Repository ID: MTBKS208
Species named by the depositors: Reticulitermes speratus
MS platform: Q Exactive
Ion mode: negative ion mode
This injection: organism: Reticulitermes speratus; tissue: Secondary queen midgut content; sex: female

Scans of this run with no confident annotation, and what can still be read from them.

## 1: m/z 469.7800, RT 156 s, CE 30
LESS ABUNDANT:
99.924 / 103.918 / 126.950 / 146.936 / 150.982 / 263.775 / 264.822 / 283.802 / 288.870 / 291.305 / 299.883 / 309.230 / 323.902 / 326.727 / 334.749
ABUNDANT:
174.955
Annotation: Reads as inorganic or metal-containing ion.

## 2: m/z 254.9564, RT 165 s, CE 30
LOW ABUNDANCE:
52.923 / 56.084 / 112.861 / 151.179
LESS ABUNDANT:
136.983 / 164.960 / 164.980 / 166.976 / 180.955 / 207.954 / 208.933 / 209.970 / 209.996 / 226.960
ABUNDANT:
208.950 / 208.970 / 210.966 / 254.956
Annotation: Reads as inorganic or metal-containing ion.

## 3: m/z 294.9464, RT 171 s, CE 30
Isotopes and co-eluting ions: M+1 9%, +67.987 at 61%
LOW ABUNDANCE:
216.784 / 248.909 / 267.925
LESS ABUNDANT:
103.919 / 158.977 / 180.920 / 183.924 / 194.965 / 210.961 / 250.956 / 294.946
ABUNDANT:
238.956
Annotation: Reads as inorganic or metal-containing ion.

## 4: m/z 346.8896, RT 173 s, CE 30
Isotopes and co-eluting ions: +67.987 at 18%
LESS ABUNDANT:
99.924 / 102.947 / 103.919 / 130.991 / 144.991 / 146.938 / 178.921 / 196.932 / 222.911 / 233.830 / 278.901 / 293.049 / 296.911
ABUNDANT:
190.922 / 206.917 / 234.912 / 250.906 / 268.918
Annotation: Reads as inorganic or metal-containing ion.

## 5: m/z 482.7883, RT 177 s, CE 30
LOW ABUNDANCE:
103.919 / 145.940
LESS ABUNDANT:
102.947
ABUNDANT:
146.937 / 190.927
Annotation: Reads as inorganic or metal-containing ion.

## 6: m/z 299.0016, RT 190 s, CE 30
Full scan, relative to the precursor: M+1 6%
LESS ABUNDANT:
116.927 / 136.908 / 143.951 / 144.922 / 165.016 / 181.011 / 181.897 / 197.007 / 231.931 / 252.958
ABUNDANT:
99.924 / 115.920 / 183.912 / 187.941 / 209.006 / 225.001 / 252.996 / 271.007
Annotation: Precursor loses CO to 271.007, CH2O2 to 252.996, C2H2O3 to 225.001.

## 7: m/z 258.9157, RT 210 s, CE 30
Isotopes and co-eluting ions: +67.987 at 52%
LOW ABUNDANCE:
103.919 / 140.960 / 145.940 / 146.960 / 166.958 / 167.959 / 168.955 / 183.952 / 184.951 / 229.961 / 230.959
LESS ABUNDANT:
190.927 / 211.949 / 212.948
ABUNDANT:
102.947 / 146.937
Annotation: Reads as inorganic or metal-containing ion.

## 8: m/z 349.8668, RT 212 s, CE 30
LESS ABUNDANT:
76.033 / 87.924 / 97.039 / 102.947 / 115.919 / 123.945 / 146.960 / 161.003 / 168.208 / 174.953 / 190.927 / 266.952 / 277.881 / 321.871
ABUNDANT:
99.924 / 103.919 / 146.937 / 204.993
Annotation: Reads as inorganic or metal-containing ion.

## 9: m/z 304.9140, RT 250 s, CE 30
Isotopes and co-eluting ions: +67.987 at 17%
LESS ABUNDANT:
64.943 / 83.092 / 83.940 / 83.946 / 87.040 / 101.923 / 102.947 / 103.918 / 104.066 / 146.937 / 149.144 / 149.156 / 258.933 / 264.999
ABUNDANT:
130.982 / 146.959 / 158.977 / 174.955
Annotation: Reads as inorganic or metal-containing ion.

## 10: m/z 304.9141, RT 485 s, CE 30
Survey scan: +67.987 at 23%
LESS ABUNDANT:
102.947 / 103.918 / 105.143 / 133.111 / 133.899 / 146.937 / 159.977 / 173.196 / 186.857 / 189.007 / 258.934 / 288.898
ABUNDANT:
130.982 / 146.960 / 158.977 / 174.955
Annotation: Reads as inorganic or metal-containing ion.

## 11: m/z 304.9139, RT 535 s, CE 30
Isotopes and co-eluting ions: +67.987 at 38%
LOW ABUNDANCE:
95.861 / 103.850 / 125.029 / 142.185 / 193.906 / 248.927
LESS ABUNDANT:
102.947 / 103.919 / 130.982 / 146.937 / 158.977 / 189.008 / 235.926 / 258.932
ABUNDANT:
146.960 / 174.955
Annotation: Reads as inorganic or metal-containing ion.

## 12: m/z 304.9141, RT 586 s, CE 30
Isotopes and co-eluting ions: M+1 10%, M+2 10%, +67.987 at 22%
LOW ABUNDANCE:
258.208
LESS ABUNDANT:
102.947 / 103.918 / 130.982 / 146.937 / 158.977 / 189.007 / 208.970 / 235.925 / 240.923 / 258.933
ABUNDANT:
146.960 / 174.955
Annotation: Reads as inorganic or metal-containing ion.

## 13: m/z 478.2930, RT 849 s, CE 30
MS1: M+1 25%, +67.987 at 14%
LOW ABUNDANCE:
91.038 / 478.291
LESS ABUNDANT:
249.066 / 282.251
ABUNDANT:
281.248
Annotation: Tentative composition C23H45NO7P-.

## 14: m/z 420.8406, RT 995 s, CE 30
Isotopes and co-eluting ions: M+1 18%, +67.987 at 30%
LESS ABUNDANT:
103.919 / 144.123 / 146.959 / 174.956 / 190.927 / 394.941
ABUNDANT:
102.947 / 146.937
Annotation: Reads as inorganic or metal-containing ion.

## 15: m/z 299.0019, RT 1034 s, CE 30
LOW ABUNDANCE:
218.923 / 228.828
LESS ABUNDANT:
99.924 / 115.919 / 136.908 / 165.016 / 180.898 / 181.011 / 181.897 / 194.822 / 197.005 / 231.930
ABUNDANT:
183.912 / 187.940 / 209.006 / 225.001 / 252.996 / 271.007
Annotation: Precursor loses CO to 271.007, CH2O2 to 252.996, C2H2O3 to 225.001.
